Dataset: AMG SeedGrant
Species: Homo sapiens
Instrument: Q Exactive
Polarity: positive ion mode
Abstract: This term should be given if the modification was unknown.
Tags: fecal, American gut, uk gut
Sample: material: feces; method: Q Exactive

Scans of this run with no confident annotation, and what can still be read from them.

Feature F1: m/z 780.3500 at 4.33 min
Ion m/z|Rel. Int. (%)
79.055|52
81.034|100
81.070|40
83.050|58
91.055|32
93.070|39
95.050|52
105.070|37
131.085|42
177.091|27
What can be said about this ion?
Low-mass fragments fit 131.085 C10H11+, 105.070 C8H9+, 95.050 C6H7O+, 93.070 C7H9+, 91.055 C7H7+, 83.050 C5H7O+, 81.070 C6H9+, 81.034 C5H5O+, 79.055 C6H7+. Often a marker: 91.055 (benzyl or tropylium); isomers are possible.

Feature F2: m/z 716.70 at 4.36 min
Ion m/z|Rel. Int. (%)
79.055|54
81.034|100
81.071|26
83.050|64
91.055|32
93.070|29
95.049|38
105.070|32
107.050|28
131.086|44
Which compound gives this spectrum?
Low-mass fragments fit 131.086 C10H11+, 107.050 C7H7O+, 105.070 C8H9+, 95.049 C6H7O+, 93.070 C7H9+, 91.055 C7H7+, 83.050 C5H7O+, 81.071 C6H9+, 81.034 C5H5O+, 79.055 C6H7+. Often a marker: 91.055 (benzyl or tropylium); isomers are possible.

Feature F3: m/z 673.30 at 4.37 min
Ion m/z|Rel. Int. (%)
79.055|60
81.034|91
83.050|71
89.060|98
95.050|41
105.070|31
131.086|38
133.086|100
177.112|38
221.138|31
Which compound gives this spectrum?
Low-mass fragments fit 133.086 C6H13O3+, 131.086 C10H11+, 105.070 C8H9+, 95.050 C6H7O+, 89.060 C4H9O2+, 83.050 C5H7O+, 81.034 C5H5O+, 79.055 C6H7+. Often a marker: 133.086 (polyethylene glycol unit), 89.060 (polyethylene glycol unit); isomers are possible.

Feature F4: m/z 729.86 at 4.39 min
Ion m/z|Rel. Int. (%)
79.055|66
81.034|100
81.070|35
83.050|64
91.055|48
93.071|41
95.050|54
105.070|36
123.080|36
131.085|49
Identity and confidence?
Low-mass fragments fit 131.085 C10H11+, 123.080 C8H11O+, 105.070 C8H9+, 95.050 C6H7O+, 91.055 C7H7+, 83.050 C5H7O+, 81.070 C6H9+, 79.055 C6H7+. Often a marker: 91.055 (benzyl or tropylium); isomers are possible.

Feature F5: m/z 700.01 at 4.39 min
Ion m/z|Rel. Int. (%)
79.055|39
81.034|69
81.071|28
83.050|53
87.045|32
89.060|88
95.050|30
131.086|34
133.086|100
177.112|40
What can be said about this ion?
Low-mass fragments fit 133.086 C6H13O3+, 131.086 C10H11+, 95.050 C6H7O+, 89.060 C4H9O2+, 87.045 C4H7O2+, 83.050 C5H7O+, 81.034 C5H5O+, 79.055 C6H7+. Often a marker: 133.086 (polyethylene glycol unit), 89.060 (polyethylene glycol unit); isomers are possible.

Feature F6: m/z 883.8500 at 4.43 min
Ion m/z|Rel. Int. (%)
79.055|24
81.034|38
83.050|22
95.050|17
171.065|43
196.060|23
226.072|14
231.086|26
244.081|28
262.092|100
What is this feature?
Low-mass fragments fit 79.055 C6H7+.

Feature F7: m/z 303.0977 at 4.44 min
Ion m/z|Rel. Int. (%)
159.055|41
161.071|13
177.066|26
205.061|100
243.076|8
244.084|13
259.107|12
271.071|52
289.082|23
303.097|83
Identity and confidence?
Reads as calcium adduct ion (CaC12H20N2O3Na+). Confidence 0.51.

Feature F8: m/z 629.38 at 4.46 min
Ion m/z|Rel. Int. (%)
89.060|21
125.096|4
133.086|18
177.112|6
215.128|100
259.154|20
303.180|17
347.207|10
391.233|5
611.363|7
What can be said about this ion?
Low-mass fragments fit 133.086 C6H13O3+, 89.060 C4H9O2+. Often a marker: 133.086 (polyethylene glycol unit), 89.060 (polyethylene glycol unit); isomers are possible.

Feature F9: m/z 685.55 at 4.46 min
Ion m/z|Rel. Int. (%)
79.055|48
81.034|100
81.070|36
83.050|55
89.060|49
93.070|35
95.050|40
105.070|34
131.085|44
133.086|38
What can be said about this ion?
Low-mass fragments fit 133.086 C6H13O3+, 131.085 C10H11+, 105.070 C8H9+, 95.050 C6H7O+, 93.070 C7H9+, 89.060 C4H9O2+, 83.050 C5H7O+, 81.070 C6H9+, 81.034 C5H5O+, 79.055 C6H7+. Often a marker: 133.086 (polyethylene glycol unit), 89.060 (polyethylene glycol unit); isomers are possible.

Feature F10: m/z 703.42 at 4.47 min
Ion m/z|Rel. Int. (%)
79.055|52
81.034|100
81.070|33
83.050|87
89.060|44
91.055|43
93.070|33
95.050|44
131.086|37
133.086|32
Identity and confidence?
Low-mass fragments fit 133.086 C6H13O3+, 131.086 C10H11+, 95.050 C6H7O+, 93.070 C7H9+, 91.055 C7H7+, 89.060 C4H9O2+, 83.050 C5H7O+, 81.070 C6H9+, 81.034 C5H5O+. Often a marker: 133.086 (polyethylene glycol unit), 91.055 (benzyl or tropylium), 89.060 (polyethylene glycol unit); isomers are possible.

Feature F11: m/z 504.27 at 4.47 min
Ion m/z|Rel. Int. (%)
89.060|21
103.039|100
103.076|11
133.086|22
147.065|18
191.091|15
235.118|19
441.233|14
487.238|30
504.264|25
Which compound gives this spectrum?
Low-mass fragments fit 133.086 C6H13O3+, 103.076 C5H11O2+, 103.039 C4H7O3+, 89.060 C4H9O2+. Often a marker: 133.086 (polyethylene glycol unit), 89.060 (polyethylene glycol unit); isomers are possible.

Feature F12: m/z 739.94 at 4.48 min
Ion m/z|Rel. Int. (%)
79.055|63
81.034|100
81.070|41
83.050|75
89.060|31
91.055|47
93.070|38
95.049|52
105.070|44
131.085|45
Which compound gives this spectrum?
Low-mass fragments fit 131.085 C10H11+, 105.070 C8H9+, 95.049 C6H7O+, 93.070 C7H9+, 91.055 C7H7+, 89.060 C4H9O2+, 83.050 C5H7O+, 81.070 C6H9+, 81.034 C5H5O+, 79.055 C6H7+. Often a marker: 91.055 (benzyl or tropylium), 89.060 (polyethylene glycol unit); isomers are possible.

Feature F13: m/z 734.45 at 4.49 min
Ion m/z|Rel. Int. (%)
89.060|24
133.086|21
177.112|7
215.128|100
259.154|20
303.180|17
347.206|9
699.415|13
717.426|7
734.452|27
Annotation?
Low-mass fragments fit 133.086 C6H13O3+, 89.060 C4H9O2+. Often a marker: 133.086 (polyethylene glycol unit), 89.060 (polyethylene glycol unit); isomers are possible.

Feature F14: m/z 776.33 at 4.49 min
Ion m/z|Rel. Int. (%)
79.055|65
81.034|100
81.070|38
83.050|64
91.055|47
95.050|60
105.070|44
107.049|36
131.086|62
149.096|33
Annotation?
Low-mass fragments fit 149.096 C10H13O+, 131.086 C10H11+, 107.049 C7H7O+, 105.070 C8H9+, 95.050 C6H7O+, 91.055 C7H7+, 83.050 C5H7O+, 81.070 C6H9+, 81.034 C5H5O+, 79.055 C6H7+. Often a marker: 91.055 (benzyl or tropylium); isomers are possible.

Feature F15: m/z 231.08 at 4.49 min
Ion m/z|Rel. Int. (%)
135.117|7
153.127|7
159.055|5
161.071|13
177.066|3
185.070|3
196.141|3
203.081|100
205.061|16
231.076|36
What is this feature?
Reads as calcium adduct ion (CaC11H15N2O+). Confidence 0.71.

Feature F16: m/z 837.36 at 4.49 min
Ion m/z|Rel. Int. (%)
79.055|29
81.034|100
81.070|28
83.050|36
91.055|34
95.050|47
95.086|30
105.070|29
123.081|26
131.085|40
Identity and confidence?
Low-mass fragments fit 131.085 C10H11+, 123.081 C8H11O+, 105.070 C8H9+, 95.086 C7H11+, 95.050 C6H7O+, 91.055 C7H7+, 83.050 C5H7O+, 81.070 C6H9+, 81.034 C5H5O+, 79.055 C6H7+. Often a marker: 91.055 (benzyl or tropylium); isomers are possible.

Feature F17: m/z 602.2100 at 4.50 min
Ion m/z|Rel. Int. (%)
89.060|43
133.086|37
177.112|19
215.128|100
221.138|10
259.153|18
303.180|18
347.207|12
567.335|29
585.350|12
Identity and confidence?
Low-mass fragments fit 133.086 C6H13O3+, 89.060 C4H9O2+. Often a marker: 133.086 (polyethylene glycol unit), 89.060 (polyethylene glycol unit); isomers are possible.

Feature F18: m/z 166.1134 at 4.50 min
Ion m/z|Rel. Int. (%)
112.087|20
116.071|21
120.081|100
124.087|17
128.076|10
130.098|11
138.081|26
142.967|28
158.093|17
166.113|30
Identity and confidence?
No confident match or formula.

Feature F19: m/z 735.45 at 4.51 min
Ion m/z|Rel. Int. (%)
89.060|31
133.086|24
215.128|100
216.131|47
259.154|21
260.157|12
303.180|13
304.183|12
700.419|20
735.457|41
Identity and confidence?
Low-mass fragments fit 133.086 C6H13O3+, 89.060 C4H9O2+. Often a marker: 133.086 (polyethylene glycol unit), 89.060 (polyethylene glycol unit); isomers are possible.

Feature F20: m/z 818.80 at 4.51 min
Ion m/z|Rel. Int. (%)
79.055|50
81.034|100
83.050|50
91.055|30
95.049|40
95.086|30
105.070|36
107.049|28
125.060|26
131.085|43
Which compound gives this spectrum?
Low-mass fragments fit 131.085 C10H11+, 125.060 C7H9O2+, 107.049 C7H7O+, 105.070 C8H9+, 95.086 C7H11+, 95.049 C6H7O+, 91.055 C7H7+, 83.050 C5H7O+, 81.034 C5H5O+, 79.055 C6H7+. Often a marker: 91.055 (benzyl or tropylium); isomers are possible.

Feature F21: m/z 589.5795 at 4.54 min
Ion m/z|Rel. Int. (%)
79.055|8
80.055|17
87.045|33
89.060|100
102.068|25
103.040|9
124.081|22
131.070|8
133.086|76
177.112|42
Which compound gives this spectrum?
Low-mass fragments fit 133.086 C6H13O3+, 131.070 C6H11O3+, 103.040 C4H7O3+, 89.060 C4H9O2+, 87.045 C4H7O2+. Often a marker: 133.086 (polyethylene glycol unit), 89.060 (polyethylene glycol unit); isomers are possible.

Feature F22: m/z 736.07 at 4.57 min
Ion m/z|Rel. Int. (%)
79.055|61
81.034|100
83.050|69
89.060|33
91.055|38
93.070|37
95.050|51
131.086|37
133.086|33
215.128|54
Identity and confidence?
Low-mass fragments fit 133.086 C6H13O3+, 131.086 C10H11+, 95.050 C6H7O+, 93.070 C7H9+, 91.055 C7H7+, 89.060 C4H9O2+, 83.050 C5H7O+, 81.034 C5H5O+. Often a marker: 133.086 (polyethylene glycol unit), 91.055 (benzyl or tropylium), 89.060 (polyethylene glycol unit); isomers are possible.

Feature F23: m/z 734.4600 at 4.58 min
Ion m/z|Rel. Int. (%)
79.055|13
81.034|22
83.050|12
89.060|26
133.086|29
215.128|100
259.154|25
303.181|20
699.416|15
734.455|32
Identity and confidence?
Low-mass fragments fit 133.086 C6H13O3+, 89.060 C4H9O2+, 81.034 C5H5O+. Often a marker: 133.086 (polyethylene glycol unit), 89.060 (polyethylene glycol unit); isomers are possible.

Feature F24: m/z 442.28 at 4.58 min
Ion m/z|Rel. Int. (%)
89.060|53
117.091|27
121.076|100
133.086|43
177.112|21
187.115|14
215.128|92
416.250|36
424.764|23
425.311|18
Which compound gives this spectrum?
Low-mass fragments fit 133.086 C6H13O3+, 121.076 C7H9N2+, 117.091 C6H13O2+, 89.060 C4H9O2+. Often a marker: 133.086 (polyethylene glycol unit), 89.060 (polyethylene glycol unit); isomers are possible.

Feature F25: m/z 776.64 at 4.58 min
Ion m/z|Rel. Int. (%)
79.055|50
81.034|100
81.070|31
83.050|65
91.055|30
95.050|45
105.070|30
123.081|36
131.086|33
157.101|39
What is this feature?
Low-mass fragments fit 157.101 C12H13+, 131.086 C10H11+, 123.081 C8H11O+, 105.070 C8H9+, 95.050 C6H7O+, 91.055 C7H7+, 83.050 C5H7O+, 81.070 C6H9+, 81.034 C5H5O+, 79.055 C6H7+. Often a marker: 91.055 (benzyl or tropylium); isomers are possible.

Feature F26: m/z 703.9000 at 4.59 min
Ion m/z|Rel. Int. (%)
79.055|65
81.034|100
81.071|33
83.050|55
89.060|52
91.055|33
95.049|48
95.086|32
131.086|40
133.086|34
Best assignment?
Low-mass fragments fit 133.086 C6H13O3+, 131.086 C10H11+, 95.086 C7H11+, 95.049 C6H7O+, 91.055 C7H7+, 89.060 C4H9O2+, 83.050 C5H7O+, 81.034 C5H5O+, 79.055 C6H7+. Often a marker: 133.086 (polyethylene glycol unit), 91.055 (benzyl or tropylium), 89.060 (polyethylene glycol unit); isomers are possible.

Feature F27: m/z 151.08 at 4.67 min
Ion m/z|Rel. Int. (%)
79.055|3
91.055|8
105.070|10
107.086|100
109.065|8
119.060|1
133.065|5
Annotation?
Unknown.

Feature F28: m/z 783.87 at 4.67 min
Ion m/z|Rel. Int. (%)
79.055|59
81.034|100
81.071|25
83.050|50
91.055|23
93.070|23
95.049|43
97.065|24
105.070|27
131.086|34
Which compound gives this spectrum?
Low-mass fragments fit 131.086 C10H11+, 105.070 C8H9+, 97.065 C6H9O+, 95.049 C6H7O+, 93.070 C7H9+, 91.055 C7H7+, 83.050 C5H7O+, 81.034 C5H5O+, 79.055 C6H7+. Often a marker: 91.055 (benzyl or tropylium); isomers are possible.

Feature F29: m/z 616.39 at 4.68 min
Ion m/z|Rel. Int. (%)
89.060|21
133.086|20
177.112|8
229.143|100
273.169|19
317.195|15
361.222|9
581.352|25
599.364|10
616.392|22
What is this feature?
Low-mass fragments fit 133.086 C6H13O3+, 89.060 C4H9O2+. Often a marker: 133.086 (polyethylene glycol unit), 89.060 (polyethylene glycol unit); isomers are possible.

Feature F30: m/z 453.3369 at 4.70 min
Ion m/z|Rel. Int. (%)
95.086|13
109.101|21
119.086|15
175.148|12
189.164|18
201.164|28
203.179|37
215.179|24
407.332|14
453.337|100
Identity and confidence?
Low-mass fragments fit 119.086 C9H11+, 109.101 C8H13+, 95.086 C7H11+.

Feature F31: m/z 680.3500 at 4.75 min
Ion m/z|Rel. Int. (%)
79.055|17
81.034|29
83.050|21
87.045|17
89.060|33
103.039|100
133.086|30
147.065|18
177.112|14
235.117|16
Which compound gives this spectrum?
Low-mass fragments fit 133.086 C6H13O3+, 103.039 C4H7O3+, 89.060 C4H9O2+, 87.045 C4H7O2+, 83.050 C5H7O+, 81.034 C5H5O+. Often a marker: 133.086 (polyethylene glycol unit), 89.060 (polyethylene glycol unit); isomers are possible.

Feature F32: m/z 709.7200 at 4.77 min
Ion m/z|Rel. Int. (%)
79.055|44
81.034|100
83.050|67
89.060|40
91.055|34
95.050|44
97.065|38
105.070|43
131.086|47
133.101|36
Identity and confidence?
Low-mass fragments fit 133.101 C10H13+, 131.086 C10H11+, 105.070 C8H9+, 97.065 C6H9O+, 95.050 C6H7O+, 91.055 C7H7+, 89.060 C4H9O2+, 81.034 C5H5O+, 79.055 C6H7+. Often a marker: 91.055 (benzyl or tropylium), 89.060 (polyethylene glycol unit); isomers are possible.

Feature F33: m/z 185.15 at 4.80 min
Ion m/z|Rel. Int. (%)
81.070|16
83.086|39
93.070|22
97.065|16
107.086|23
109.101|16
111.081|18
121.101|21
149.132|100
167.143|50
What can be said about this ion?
No confident match or formula.

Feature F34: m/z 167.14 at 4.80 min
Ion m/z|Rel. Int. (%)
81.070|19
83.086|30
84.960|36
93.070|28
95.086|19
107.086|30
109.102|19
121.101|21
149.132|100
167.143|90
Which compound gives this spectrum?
Low-mass fragments fit 121.101 C9H13+.
